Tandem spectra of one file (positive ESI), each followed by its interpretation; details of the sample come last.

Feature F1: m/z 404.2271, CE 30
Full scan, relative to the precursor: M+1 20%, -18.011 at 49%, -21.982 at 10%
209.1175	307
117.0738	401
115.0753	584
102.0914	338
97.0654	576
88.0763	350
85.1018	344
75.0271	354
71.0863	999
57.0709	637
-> Best ion formula, uncertain: C19H34NO8+. The call may need more than this one scan. Confidence 0.61. Retention time: 598 s.
Peaks: 57.0709 C4H9+ | 71.0863 C5H11+ | 85.1018 C6H13+ | 97.0654 C6H9O+ | 115.0753 C6H11O2+ | 209.1175 C12H17O3+

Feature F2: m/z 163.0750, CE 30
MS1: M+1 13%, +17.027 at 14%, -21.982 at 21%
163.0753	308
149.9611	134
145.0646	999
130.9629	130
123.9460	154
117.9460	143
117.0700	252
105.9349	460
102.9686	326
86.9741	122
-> Ion C10H11O2+, likely [M+H]+ of C10H10O2; structure open. Some main peaks are unassigned, so the spectrum may be mixed. Retention time: 605 s.

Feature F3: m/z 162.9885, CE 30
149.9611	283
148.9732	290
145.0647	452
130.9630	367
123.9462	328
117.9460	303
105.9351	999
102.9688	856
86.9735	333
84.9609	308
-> Likely inorganic or metal-containing ion. Confidence 0.80. Retention time: 602 s.

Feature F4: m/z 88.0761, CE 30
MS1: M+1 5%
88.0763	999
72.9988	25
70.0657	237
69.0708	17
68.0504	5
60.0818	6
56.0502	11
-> Ion formula C4H10NO+; adduct and structure open. Confidence 0.92. Retention time: 605 s.
Peaks: 56.0502 C3H6N+ loss of CH4O | 70.0657 C4H8N+ loss of H2O | 88.0763 C4H10NO+ precursor
Ranked candidates: Diethanolamine, OCCNCCO as [M+H-H2O]+: 0.28 | 1,2-dimethylaziridin-2-ol, CN1CC1(C)O as [M+H]+: 0.05 | 2-(1-Aziridinyl)ethanol, OCCN1CC1 as [M+H]+: 0.04 | something else: 0.63

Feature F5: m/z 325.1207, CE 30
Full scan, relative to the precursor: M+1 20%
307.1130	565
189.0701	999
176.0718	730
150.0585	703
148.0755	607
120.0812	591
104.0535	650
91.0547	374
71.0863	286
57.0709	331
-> Ion C15H21N2O4S+, likely [M+H]+ of C15H20N2O4S; structure open. Likely class: Carboxylic acids and derivatives. Confidence 0.82. Retention time: 611 s.
Peaks: 57.0709 C4H9+ | 71.0863 C5H11+ | 91.0547 C7H7+ | 104.0535 C4H10NS+ | 120.0812 C8H10N+ | 148.0755 C9H10NO+ | 150.0585 C5H12NO2S+ | 176.0718 C10H10NO2+ | 189.0701 C7H13N2O2S+ | 307.1130 C15H19N2O3S+ loss of H2O
Ranked candidates for C15H20N2O4S [M+H]+: CSCCC(NC(=O)CNC(=O)Cc1ccccc1)C(=O)O: 0.44 | CC(C)(S)C(NC(=O)CNC(=O)Cc1ccccc1)C(=O)O (in silico): 0.07 | something else: 0.49

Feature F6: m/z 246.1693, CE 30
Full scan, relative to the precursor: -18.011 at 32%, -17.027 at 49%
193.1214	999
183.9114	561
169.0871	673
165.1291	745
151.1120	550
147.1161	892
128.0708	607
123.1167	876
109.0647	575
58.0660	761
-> Best ion formula, uncertain: C12H24NO4+. Retention time: 600 s.

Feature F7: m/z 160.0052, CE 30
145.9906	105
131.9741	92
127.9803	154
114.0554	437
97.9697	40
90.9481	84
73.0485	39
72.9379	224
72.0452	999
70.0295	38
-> Likely inorganic or metal-containing ion. Confidence 0.80. Retention time: 617 s.

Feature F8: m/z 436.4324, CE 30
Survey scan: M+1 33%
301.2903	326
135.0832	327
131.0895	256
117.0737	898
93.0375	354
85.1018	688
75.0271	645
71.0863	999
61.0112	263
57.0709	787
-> Small ions: 85.1018 C6H13+, 71.0863 C5H11+. Formula: undetermined. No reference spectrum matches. Retention time: 601 s.

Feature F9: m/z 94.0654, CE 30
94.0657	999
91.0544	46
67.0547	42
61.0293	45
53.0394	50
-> Best ion formula, uncertain: C6H8N+. Confidence 0.55. Retention time: 600 s.
Peaks: 53.0394 C4H5+ loss of C2H3N | 67.0547 C5H7+ loss of HCN | 94.0657 C6H8N+ precursor

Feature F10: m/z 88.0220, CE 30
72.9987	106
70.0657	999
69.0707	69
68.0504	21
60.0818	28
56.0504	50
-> Formula: undetermined. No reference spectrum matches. Retention time: 601 s.

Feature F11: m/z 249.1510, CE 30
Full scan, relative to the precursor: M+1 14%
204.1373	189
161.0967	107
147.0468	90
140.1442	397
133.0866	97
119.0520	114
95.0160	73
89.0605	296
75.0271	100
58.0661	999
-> Small ions: 133.0866 C6H13O3+, 89.0605 C4H9O2+. Formula: undetermined. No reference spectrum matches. Retention time: 611 s.

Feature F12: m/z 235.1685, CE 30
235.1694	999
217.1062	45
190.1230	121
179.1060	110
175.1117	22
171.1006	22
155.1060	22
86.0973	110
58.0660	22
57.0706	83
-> Losses from the precursor: C4H8 to 179.1060. Small ions: 86.0973 C5H12N+, 57.0706 C4H9+. Formula: undetermined. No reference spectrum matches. Retention time: 603 s.

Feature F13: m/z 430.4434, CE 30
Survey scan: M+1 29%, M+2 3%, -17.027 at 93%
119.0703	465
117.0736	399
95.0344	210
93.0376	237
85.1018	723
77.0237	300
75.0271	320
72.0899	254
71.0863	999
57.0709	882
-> Small ions: 119.0703 C5H11O3+, 85.1018 C6H13+, 77.0237 C2H5O3+, 71.0863 C5H11+. Formula: undetermined. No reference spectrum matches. Retention time: 617 s.

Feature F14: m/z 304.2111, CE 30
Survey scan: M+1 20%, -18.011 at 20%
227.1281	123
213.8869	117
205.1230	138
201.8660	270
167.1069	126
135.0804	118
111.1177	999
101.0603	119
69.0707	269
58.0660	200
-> Best ion formula, uncertain: C15H30NO5+. This scan alone may not settle the call. Confidence 0.83. Retention time: 611 s.
Peaks: 58.0660 C3H8N+ | 69.0707 C5H9+ | 101.0603 C5H9O2+ | 111.1177 C8H15+ | 135.0804 C9H11O+ | 167.1069 C10H15O2+ | 205.1230 C13H17O2+ loss of C2H13NO3 | 227.1281 C12H19O4+ loss of C3H11NO

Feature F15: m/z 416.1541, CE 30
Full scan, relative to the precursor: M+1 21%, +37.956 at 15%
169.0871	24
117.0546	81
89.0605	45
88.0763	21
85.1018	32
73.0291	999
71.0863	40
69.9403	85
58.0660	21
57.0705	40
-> Best ion formula, uncertain: C18H26NO10+. Confidence 0.71. Retention time: 609 s.
Peaks: 57.0705 C4H9+ | 73.0291 C3H5O2+ | 89.0605 C4H9O2+ | 117.0546 C5H9O3+
Ranked candidates for C18H22O10 [M+NH4]+: O=C(OCCOC1OCCO1)c1ccccc1C(=O)OCCOC1OCCO1 (in silico): 0.06 | O=COCCOCCOC(=O)c1ccccc1C(=O)OCCOCCOC=O (in silico): 0.05 | something else: 0.89

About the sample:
Sample origin: Homo sapiens
Mass spectrometer: Agilent 6545 QTOF
This injection: strain: MDA-MB-231; material: breast cancer cells; extract: 80% methanol; genotype: KDM2B knockdown (shKDM2B); chromatography: Reversed phase; Agilent InfityLab Poroshell 120 SB-C18 (100 x 2.1mm, 2.7um)
Dataset: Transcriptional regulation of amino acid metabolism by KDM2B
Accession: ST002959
